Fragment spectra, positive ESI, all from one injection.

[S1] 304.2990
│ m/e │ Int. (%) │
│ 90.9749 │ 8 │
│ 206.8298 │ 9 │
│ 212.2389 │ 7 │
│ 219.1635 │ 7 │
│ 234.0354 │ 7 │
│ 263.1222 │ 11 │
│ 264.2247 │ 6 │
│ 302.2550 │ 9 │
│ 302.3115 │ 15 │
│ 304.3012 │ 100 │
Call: Ion formula probably C21H38N+. Elutes at 14.4 min.

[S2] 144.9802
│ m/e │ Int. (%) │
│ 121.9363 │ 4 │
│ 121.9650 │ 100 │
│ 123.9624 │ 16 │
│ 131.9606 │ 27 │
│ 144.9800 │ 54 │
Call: Likely inorganic or metal-containing ion. Elutes at 14.5 min.

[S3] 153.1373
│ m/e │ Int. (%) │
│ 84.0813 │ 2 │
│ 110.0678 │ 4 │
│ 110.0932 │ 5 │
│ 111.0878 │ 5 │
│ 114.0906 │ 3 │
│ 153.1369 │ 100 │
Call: Ion formula probably C9H17N2+. Elutes at 14.6 min.

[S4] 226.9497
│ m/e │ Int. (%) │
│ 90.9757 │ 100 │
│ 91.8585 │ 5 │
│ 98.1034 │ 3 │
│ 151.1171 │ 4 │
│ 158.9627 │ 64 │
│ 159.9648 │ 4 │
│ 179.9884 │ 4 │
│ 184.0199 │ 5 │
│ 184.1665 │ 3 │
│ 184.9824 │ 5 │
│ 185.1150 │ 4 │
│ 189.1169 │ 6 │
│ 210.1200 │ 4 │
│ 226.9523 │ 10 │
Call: Likely salt cluster ion: C3HO4F3Na3+. Elutes at 14.6 min.

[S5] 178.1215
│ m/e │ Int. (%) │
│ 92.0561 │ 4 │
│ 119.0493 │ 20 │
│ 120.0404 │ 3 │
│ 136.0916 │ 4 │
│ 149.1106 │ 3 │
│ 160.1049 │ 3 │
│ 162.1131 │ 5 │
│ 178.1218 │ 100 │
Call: Ion formula probably C11H16NO+. Elutes at 14.6 min.

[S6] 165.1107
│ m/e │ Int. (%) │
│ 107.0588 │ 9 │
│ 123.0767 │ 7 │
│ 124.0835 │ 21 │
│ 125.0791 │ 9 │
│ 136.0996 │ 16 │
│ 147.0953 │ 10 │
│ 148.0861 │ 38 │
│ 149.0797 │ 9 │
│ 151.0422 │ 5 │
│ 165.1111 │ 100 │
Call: Ion formula probably C8H13N4+. Elutes at 14.6 min.
Peak assignments: 107.0588 C6H7N2+ (loss of C2H6N2) | 148.0861 C8H10N3+ (loss of NH3) | 149.0797 C7H9N4+ (loss of CH4) | 165.1111 C8H13N4+ (precursor)

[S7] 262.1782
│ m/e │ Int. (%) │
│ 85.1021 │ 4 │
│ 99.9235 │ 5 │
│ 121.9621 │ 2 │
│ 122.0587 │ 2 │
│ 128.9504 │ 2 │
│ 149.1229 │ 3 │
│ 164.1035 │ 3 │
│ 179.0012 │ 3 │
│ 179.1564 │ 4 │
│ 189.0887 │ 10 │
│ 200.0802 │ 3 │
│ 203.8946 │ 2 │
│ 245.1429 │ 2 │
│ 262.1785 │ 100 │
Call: Ion formula probably C16H24NO2+. A better scan would help confirm this. Elutes at 14.6 min.

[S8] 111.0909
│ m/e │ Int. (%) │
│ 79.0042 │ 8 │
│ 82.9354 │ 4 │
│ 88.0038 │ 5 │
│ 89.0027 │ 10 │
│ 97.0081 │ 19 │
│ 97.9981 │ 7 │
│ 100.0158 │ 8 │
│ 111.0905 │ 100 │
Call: Ion formula probably C6H11N2+. Elutes at 14.6 min.

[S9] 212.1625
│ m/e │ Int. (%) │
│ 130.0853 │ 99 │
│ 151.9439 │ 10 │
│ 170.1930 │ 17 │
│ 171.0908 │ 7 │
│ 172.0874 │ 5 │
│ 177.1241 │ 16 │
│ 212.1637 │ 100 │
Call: Ion C12H22NO2+, likely [M+H]+ of C12H21NO2; structure open. Elutes at 14.6 min.
Structure candidates for C12H21NO2 [M+H]+, most likely first: 10% 1-(cyclohexylamino)cyclopentane-1-carboxylic acid, O=C(O)C1(NC2CCCCC2)CCCC1 | 90% something else
Peak assignments: 130.0853 C6H12NO2+ (loss of C6H10) | 177.1241 C12H17O+ (loss of H2O + NH3) | 212.1637 C12H22NO2+ (precursor)

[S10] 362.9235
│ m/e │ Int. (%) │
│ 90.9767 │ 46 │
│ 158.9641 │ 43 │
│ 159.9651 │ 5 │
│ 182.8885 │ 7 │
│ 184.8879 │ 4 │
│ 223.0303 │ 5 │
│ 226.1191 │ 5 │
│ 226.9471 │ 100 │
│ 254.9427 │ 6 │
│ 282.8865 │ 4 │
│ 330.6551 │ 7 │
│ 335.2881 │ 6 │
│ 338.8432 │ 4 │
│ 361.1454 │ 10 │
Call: Likely inorganic or metal-containing ion. Elutes at 14.7 min.

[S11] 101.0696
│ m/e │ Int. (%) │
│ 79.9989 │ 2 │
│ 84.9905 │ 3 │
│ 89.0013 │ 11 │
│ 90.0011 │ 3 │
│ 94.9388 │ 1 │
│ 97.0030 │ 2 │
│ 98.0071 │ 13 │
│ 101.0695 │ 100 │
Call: Ion formula probably C4H9N2O+. A better scan would help confirm this. Elutes at 14.7 min.

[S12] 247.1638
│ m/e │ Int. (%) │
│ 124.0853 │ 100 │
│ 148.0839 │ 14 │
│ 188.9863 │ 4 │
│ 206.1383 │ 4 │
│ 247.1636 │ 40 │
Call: The ion is C12H19N6+. A better scan would help confirm this. Elutes at 14.7 min.
Peak assignments: 124.0853 C6H10N3+ (loss of C6H9N3) | 148.0839 C8H10N3+ (loss of C4H9N3) | 206.1383 C10H16N5+ (loss of C2H3N) | 247.1636 C12H19N6+ (precursor)

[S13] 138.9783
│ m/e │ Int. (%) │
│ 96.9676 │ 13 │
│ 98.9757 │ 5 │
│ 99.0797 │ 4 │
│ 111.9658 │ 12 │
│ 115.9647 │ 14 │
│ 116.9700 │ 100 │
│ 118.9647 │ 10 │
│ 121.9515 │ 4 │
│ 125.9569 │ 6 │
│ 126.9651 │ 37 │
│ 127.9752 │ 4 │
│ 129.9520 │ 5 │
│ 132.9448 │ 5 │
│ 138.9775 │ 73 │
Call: Likely inorganic or metal-containing ion. Elutes at 14.7 min.

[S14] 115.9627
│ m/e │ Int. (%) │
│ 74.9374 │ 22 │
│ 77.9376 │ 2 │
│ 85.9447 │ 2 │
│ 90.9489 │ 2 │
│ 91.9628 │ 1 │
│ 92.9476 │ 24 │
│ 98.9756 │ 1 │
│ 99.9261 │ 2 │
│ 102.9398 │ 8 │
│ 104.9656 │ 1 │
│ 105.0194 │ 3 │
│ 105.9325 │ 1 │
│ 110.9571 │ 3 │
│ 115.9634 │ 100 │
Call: Likely inorganic or metal-containing ion. Elutes at 14.7 min.

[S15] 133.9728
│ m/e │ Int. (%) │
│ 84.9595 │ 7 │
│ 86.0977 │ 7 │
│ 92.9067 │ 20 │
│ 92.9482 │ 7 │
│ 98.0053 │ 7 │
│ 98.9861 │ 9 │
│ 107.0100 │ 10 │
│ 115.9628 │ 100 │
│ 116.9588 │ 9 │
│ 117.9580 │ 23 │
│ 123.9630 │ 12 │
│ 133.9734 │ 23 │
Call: Likely inorganic or metal-containing ion. Elutes at 14.7 min.

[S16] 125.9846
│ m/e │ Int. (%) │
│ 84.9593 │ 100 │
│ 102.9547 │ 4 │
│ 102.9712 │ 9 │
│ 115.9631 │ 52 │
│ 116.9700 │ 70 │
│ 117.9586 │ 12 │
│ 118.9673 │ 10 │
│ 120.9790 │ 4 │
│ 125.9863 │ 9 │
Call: Likely inorganic or metal-containing ion. Elutes at 14.7 min.

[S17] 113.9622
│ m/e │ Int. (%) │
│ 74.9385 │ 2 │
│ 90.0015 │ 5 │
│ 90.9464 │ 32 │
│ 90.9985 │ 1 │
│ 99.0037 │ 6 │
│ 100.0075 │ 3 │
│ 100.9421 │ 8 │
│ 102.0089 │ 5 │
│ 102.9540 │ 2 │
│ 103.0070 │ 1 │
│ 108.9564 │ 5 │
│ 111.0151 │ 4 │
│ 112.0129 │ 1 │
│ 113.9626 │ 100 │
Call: Likely inorganic or metal-containing ion. Elutes at 14.8 min.

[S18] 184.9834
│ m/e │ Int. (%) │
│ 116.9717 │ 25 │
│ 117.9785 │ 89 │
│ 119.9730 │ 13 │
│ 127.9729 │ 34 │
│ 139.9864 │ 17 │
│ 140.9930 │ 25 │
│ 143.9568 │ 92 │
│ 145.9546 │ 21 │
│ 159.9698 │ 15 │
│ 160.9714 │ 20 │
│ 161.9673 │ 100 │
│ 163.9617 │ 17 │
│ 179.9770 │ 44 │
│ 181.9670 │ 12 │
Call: Likely inorganic or metal-containing ion. Elutes at 14.8 min.

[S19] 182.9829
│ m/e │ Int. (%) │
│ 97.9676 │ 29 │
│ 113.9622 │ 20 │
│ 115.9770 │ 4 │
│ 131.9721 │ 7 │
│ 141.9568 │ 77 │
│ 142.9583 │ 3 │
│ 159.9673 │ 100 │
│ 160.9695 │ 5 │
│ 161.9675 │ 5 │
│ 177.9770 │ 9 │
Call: Likely inorganic or metal-containing ion. Elutes at 14.8 min.

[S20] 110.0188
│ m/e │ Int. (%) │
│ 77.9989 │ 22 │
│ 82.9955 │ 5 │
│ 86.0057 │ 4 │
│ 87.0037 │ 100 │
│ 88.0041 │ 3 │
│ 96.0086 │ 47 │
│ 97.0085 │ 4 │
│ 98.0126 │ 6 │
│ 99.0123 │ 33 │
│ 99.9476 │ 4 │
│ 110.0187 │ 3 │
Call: Likely magnesium adduct ion: MgC2H7O2Na+. Elutes at 14.8 min.

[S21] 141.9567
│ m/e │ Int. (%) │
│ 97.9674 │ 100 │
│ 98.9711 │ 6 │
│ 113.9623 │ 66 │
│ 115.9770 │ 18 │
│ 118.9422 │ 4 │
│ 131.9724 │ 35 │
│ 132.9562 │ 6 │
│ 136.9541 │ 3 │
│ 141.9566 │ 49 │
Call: Likely inorganic or metal-containing ion. Elutes at 14.9 min.

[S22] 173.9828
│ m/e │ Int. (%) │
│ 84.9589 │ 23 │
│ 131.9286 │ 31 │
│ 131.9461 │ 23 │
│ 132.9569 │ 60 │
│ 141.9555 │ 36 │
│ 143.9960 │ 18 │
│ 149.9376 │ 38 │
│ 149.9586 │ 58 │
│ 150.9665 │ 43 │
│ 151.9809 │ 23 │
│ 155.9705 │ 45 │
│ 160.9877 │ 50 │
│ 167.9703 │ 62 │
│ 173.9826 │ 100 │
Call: Likely inorganic or metal-containing ion. Elutes at 14.9 min.

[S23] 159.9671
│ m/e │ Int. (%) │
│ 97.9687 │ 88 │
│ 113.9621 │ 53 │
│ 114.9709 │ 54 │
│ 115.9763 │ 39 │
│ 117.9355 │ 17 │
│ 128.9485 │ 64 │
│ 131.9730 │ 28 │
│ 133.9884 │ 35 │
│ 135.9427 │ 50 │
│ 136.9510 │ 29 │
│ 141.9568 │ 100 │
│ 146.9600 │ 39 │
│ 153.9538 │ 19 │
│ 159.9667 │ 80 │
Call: Likely inorganic or metal-containing ion. Elutes at 14.9 min.

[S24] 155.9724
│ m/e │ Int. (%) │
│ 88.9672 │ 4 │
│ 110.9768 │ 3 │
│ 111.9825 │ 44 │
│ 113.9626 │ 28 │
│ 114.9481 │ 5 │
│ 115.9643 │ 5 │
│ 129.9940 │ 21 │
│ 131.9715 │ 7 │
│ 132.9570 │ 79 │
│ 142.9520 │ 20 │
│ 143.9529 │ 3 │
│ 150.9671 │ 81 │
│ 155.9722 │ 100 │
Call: Likely inorganic or metal-containing ion. Elutes at 14.9 min.

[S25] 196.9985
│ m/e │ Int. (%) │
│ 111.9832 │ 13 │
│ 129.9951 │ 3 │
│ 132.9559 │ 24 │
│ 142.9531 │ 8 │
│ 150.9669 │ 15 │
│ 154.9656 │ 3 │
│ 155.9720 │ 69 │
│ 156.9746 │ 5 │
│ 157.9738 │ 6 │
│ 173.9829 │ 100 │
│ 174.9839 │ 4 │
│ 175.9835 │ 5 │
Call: Likely inorganic or metal-containing ion. Elutes at 14.9 min.

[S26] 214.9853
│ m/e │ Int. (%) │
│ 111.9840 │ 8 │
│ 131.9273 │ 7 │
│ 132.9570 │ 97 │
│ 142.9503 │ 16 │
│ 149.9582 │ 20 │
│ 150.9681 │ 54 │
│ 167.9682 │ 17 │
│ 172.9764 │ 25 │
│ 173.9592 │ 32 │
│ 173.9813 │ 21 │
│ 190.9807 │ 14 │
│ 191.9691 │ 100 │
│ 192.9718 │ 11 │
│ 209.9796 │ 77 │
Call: Likely inorganic or metal-containing ion. Elutes at 14.9 min.

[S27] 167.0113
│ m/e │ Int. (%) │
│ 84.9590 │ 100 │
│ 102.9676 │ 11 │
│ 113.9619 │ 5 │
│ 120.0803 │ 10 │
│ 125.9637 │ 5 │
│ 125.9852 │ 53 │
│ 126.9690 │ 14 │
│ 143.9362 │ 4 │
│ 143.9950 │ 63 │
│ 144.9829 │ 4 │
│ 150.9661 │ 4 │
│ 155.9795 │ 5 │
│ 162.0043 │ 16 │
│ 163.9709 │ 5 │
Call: Likely calcium adduct ion: CaC5H7N2O2+. A better scan would help confirm this. Elutes at 14.9 min.

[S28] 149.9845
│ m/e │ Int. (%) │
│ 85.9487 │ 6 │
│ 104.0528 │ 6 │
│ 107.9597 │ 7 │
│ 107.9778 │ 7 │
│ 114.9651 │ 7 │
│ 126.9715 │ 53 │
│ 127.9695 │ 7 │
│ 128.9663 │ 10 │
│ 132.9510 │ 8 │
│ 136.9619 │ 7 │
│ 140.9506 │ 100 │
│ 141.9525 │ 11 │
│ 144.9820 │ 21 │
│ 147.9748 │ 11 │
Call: Likely inorganic or metal-containing ion. Elutes at 14.9 min.

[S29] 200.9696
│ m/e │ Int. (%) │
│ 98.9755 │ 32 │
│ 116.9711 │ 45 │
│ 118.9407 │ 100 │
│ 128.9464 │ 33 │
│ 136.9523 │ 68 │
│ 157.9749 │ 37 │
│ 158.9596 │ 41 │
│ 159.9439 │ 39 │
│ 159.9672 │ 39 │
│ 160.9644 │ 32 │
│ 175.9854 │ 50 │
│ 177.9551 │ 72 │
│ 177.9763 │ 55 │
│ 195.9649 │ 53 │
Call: Likely inorganic or metal-containing ion. Elutes at 15.0 min.

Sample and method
Organism or sample type: Mus musculus
Instrument: maXis
Sample: time: 6 months; antibiotics: none; strain: C57Bl/6; extract: ethanol-water (9:1); method: reverse phase C18, ESI positive, maXis Impact HD; treatment: normal chow diet; material: feces; genotype: wild type
Data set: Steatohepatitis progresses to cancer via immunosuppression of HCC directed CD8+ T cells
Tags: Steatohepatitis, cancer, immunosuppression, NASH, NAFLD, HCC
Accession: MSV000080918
